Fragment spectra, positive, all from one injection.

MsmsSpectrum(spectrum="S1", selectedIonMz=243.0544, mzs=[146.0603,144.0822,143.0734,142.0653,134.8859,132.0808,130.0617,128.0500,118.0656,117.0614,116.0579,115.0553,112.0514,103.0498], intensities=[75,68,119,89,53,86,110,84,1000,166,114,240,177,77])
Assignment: Fragments with one fitting formula: 132.0808 C9H10N+, 128.0500 C9H6N+, 118.0656 C8H8N+, 103.0498 C3H7N2O2+. RT = 2.2 min

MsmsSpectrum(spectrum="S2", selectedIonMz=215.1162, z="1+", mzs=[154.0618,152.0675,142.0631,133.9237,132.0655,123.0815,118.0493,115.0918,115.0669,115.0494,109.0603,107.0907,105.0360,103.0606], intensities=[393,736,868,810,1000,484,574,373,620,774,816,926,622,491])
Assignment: No confident match or formula. RT = 2.6 min

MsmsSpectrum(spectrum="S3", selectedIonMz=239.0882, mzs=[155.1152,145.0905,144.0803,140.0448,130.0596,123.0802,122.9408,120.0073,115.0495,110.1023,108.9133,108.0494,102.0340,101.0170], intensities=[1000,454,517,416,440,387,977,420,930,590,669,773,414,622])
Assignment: Fragments with one fitting formula: 144.0803 C10H10N+, 140.0448 C5H6N3O2+, 115.0495 C4H7N2O2+. RT = 2.4 min

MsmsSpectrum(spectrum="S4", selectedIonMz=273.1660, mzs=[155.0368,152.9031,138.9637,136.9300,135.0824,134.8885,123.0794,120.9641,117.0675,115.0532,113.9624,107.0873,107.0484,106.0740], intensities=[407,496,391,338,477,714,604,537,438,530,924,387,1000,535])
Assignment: Fragments with one fitting formula: 115.0532 C9H7+. RT = 2.7 min

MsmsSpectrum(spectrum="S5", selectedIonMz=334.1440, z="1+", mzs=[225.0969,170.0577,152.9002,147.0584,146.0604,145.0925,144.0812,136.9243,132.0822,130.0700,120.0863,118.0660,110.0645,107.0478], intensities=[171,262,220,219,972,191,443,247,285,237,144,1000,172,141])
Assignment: Fragments with one fitting formula: 144.0812 C10H10N+. RT = 2.7 min

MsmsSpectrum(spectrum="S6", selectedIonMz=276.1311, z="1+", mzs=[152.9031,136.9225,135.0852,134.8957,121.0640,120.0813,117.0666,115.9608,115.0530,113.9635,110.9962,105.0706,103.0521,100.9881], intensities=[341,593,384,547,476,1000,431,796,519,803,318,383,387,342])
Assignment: Fragments with one fitting formula: 120.0813 C8H10N+. RT = 2.7 min

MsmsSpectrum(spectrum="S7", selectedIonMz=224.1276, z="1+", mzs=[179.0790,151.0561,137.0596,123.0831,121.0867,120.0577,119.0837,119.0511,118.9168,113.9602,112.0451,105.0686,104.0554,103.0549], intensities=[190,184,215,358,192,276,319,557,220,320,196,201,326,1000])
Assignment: Best ion formula, uncertain: C12H18NO3+. Much of the strong signal is not assigned to this ion. RT = 2.6 min

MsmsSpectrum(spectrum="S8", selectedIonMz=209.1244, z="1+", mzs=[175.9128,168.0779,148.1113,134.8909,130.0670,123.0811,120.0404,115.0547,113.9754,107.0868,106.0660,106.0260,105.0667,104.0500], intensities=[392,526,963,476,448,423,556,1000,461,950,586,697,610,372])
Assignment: Possibly a dimer of the ion at 105.0667. Fragments with one fitting formula: 148.1113 C10H14N+. RT = 2.8 min

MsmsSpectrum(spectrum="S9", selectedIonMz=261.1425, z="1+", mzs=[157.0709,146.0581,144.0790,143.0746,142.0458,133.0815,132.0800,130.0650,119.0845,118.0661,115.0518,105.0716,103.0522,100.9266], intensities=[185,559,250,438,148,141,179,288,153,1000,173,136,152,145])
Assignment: Best ion formula, uncertain: C11H21N2O5+. The call may need more than this one scan. RT = 2.2 min

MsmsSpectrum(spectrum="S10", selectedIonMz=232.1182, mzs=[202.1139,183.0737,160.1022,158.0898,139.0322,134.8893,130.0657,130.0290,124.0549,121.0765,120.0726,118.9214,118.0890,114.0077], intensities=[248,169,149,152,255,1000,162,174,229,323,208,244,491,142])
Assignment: Not annotated. RT = 2.5 min

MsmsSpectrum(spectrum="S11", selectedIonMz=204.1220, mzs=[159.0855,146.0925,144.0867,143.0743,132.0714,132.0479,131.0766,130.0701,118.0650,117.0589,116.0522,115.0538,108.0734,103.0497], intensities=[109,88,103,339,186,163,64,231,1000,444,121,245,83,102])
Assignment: No confident match or formula. RT = 2.7 min

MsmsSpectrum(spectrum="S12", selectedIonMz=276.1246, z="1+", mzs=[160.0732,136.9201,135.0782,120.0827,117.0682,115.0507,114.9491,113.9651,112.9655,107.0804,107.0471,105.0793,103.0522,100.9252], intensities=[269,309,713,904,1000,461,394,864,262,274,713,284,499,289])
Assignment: Unassigned. RT = 2.5 min

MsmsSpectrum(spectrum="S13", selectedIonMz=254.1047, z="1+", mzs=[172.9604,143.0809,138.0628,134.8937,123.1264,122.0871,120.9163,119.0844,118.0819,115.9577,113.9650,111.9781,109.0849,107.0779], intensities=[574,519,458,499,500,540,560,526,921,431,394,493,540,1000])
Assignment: Fragments with one fitting formula: 119.0844 C9H11+. RT = 2.5 min

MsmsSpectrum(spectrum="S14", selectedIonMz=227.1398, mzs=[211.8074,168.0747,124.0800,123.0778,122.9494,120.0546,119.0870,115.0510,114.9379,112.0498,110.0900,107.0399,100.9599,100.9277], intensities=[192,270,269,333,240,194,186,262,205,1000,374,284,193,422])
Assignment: No annotation. RT = 2.8 min

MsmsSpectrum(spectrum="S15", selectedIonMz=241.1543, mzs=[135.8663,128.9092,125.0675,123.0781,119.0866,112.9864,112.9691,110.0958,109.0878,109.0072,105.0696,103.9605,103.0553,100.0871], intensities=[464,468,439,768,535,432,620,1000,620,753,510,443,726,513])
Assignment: Best ion formula, uncertain: C12H21N2O3+. Much of the strong signal is not assigned to this ion. RT = 2.5 min

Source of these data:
Listed for the study as a whole: rat, mouse
Mass spectrometer: 6530 QTOF/MS
Preparation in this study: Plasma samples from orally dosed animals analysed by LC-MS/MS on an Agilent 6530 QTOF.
This injection: material: plasma
Project: sildenafil oral dosing in vivo data at rat, mouse
Keywords: sildenafil, in vivo, oral dosing, rat, mouse
MassIVE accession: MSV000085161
